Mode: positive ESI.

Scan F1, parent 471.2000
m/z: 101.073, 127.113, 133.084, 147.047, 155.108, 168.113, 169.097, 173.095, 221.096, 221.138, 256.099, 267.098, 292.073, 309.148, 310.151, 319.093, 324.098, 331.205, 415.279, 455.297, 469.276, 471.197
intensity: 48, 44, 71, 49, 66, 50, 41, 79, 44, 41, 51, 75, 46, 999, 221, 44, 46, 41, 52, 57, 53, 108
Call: Ion formula probably C24H32NaO8+. This scan alone may not settle the call. Elutes at 244 s.
Fragment ions: 471.197 = C24H32NaO8+ (precursor); 309.148 = C20H21O3+ (loss of C4H11NaO5); 267.098 = C15H16NaO3+; 221.138 = C10H21O5+; 221.096 = C16H13O+; 173.095 = C12H13O+; 127.113 = C8H15O+

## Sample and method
Species: Homo sapiens
Acquired on: maXis
Preparation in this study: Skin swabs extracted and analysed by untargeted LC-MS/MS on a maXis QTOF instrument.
This injection: clinical group: healthy; material: skin swab
Project: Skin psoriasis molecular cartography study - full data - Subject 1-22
Tags: Skin, Psoriasis
